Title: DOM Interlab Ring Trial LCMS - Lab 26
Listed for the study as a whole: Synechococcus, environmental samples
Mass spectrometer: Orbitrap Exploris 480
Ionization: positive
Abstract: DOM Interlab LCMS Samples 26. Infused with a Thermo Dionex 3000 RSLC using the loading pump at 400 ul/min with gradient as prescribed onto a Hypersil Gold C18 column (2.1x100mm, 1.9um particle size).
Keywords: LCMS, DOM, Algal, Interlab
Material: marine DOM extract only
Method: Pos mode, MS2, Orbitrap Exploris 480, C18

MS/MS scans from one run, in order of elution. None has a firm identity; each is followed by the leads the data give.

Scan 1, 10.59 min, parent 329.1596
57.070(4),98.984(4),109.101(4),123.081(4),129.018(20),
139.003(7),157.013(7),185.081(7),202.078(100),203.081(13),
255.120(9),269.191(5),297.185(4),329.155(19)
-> Fragments with one fitting formula: 157.013 C6H5O5+, 129.018 C5H5O4+. Ranked ion formulas (unconfirmed): C16H25O7+ (51% of fragment height). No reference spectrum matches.

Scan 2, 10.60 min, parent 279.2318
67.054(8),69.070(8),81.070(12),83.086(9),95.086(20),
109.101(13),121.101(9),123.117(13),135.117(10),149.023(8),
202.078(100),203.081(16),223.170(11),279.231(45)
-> Neutral losses: C4H8 to 223.170. Ion formula C18H31O2+; adduct and structure open.

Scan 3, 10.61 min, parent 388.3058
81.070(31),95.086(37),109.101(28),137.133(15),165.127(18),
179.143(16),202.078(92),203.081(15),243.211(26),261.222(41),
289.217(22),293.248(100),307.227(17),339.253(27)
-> Ion C21H42NO5+, likely [M+NH4]+ of C21H38O5; structure open. Estimated probability 0.87.

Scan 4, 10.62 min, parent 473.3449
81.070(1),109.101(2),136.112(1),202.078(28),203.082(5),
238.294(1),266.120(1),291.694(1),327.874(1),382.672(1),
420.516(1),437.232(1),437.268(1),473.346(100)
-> Best ion formula, uncertain: C24H50NaO7+. This ion alone may not settle the call.

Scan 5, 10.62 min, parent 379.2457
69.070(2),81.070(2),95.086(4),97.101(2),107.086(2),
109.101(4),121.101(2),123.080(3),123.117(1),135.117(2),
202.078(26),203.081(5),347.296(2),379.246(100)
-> Ion formula C20H36NaO5+; adduct and structure open. This ion alone may not settle the call.

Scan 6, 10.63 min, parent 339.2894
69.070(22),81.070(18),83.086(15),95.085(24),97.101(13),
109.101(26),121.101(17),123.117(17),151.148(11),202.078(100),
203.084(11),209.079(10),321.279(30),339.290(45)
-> Neutral losses: H2O to 321.279. Ion formula C21H39O3+; adduct and structure open. Estimated probability 1.00.

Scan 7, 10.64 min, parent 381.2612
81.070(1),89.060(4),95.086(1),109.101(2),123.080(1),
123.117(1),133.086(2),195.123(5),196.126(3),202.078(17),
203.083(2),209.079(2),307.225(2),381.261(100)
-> Best ion formula, uncertain: C20H38NaO5+. This ion alone may not settle the call.

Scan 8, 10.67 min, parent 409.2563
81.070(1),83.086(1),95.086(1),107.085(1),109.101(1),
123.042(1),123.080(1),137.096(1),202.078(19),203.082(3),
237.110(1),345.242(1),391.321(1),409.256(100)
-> Ion formula C21H38NaO6+; adduct and structure open. This ion alone may not settle the call.

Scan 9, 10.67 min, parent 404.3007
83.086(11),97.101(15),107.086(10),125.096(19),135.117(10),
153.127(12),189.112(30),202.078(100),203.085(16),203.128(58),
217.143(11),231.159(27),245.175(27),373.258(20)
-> Neutral losses: CH5N to 373.258. Ion C21H42NO6+, likely [M+NH4]+ of C21H38O6; structure open. Estimated probability 0.86.

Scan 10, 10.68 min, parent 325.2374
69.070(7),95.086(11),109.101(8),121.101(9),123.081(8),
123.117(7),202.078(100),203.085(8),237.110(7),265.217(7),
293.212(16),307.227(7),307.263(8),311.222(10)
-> Neutral losses: CH4O to 293.212. Ion C19H33O4+, likely [M+H]+ of C19H32O4; structure open.

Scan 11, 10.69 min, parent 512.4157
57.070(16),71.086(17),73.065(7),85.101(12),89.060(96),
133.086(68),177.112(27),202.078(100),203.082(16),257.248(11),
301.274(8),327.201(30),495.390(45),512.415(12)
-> Neutral losses: NH3 to 495.390. Ion formula C26H58NO8+; adduct and structure open. Likely class: Organooxygen compounds. Estimated probability 1.00.

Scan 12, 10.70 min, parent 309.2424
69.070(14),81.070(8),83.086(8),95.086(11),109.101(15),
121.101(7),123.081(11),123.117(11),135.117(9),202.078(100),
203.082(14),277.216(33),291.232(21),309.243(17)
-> Neutral losses: H2O to 291.232, CH4O to 277.216. Ion formula C19H33O3+; adduct and structure open. Estimated probability 1.00.

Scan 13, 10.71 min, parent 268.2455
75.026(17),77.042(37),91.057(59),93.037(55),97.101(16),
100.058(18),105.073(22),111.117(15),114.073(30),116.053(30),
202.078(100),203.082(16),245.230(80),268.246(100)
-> No confident formula. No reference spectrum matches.

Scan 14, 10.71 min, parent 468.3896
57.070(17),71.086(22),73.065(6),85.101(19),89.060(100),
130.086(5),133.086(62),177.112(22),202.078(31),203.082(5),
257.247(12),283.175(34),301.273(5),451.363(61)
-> Neutral losses: NH3 to 451.363. Tentatively Hexaethylene glycol monododecyl ether, CCCCCCCCCCCCOCCOCCOCCOCCOCCOCCO or a related isomer (C24H50O7, [M+NH4]+). Likely class: Organooxygen compounds. Estimated probability 0.64.
Chance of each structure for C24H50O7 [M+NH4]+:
Hexaethylene glycol monododecyl ether, CCCCCCCCCCCCOCCOCCOCCOCCOCCOCCO: 64%
other: 36%

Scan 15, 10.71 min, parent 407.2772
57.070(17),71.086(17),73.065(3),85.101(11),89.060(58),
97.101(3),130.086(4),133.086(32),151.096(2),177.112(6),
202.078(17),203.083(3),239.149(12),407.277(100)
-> Ion C22H40NaO5+, likely [M+Na]+ of C22H40O5; structure open. This ion alone may not settle the call. Estimated probability 0.75.

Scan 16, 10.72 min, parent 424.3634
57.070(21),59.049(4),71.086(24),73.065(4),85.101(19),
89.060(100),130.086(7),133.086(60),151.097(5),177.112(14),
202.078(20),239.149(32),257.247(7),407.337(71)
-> Neutral losses: NH3 to 407.337. Likely Laureth-5, CCCCCCCCCCCCOCCOCCOCCOCCOCCO or a close isomer (C22H46O6, [M+NH4]+). Likely class: Organooxygen compounds. Estimated probability 0.74.
Chance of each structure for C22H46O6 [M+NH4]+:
Laureth-5, CCCCCCCCCCCCOCCOCCOCCOCCOCCO: 74%
other: 26%

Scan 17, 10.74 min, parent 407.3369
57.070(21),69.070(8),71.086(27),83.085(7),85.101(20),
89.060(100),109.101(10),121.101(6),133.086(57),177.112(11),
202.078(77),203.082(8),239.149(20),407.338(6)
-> Tentatively Laureth-5, CCCCCCCCCCCCOCCOCCOCCOCCOCCO or a related isomer (C22H46O6, [M+H]+). Estimated probability 0.52.
Chance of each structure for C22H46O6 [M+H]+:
Laureth-5, CCCCCCCCCCCCOCCOCCOCCOCCOCCO: 36%
CCCCCCCCC(C)CCOCCOCCOCCOCCOCCO: 6%
other: 58%

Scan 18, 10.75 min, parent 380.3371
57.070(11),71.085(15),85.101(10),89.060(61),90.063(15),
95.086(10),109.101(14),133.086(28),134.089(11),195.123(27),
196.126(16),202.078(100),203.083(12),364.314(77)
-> Ion formula C20H46NO5+; adduct and structure open.

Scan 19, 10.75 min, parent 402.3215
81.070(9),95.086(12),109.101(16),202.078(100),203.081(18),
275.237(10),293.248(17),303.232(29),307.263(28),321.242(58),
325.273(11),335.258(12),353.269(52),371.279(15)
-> Neutral losses: CH5N to 371.279. Ion C22H44NO5+, likely [M+NH4]+ of C22H40O5; structure open. Estimated probability 0.85.

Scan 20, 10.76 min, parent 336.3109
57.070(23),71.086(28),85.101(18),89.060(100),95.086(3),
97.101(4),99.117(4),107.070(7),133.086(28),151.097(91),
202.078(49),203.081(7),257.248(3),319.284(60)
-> Neutral losses: NH3 to 319.284. Tentatively Triethylene Glycol Monododecyl Ether, CCCCCCCCCCCCOCCOCCOCCO or a related isomer (C18H38O4, [M+NH4]+). Likely class: Organooxygen compounds. Estimated probability 0.69.
Chance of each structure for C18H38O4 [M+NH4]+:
Triethylene Glycol Monododecyl Ether, CCCCCCCCCCCCOCCOCCOCCO: 69%
2-[2-[2-(10-methylundecoxy)ethoxy]ethoxy]ethanol, CC(C)CCCCCCCCCOCCOCCOCCO: 6%
2-[2-[2-(3-methylundecoxy)ethoxy]ethoxy]ethanol, CCCCCCCCC(C)CCOCCOCCOCCO: 5%
2-[2-[2-(9-methylundecoxy)ethoxy]ethoxy]ethanol, CCC(C)CCCCCCCCOCCOCCOCCO: 4%
2-[2-[2-(5-methylundecoxy)ethoxy]ethoxy]ethanol, CCCCCCC(C)CCCCOCCOCCOCCO: 3%
other: 13%

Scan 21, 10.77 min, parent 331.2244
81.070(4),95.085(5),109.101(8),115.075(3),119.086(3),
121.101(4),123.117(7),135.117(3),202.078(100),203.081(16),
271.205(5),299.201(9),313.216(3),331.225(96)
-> Ion formula C19H32NaO3+; adduct and structure open. This ion alone may not settle the call.

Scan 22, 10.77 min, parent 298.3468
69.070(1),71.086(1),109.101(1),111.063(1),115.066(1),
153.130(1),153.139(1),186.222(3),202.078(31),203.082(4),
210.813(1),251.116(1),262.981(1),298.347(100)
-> Best ion formula, uncertain: C20H44N+.

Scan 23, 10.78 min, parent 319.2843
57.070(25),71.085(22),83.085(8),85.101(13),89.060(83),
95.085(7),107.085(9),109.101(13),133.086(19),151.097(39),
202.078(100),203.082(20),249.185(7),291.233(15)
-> Ion formula C18H39O4+; adduct and structure open. Estimated probability 0.99.

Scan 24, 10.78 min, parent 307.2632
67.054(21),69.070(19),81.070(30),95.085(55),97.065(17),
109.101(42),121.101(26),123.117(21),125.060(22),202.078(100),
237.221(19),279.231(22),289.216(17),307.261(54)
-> Neutral losses: C2H4 to 279.231. Ion formula C20H35O2+; adduct and structure open. Estimated probability 1.00.

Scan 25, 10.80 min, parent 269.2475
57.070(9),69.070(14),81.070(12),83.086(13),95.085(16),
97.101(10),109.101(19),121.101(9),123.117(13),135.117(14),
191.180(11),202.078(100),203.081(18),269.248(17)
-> Ion C17H33O2+, likely [M+H]+ of C17H32O2; structure open.

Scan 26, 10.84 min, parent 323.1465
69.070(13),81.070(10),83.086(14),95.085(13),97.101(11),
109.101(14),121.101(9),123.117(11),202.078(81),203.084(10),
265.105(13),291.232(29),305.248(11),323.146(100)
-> Best ion formula, uncertain: C15H24NaO6+. This spectrum alone may not be enough to confirm it.

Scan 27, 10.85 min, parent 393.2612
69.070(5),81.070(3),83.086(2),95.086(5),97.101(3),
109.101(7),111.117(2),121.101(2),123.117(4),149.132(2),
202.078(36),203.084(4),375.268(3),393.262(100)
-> Best ion formula, uncertain: C21H38NaO5+. This ion alone may not settle the call.

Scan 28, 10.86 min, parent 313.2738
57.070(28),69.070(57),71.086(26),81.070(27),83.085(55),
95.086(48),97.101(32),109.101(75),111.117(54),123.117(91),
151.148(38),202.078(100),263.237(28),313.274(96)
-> Ion formula C19H37O3+; adduct and structure open. Estimated probability 1.00.

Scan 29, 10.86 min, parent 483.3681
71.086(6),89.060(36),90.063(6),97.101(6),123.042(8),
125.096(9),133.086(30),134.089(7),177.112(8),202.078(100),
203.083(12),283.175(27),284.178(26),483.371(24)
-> Best ion formula, uncertain: C28H51O6+. This ion alone may not settle the call.
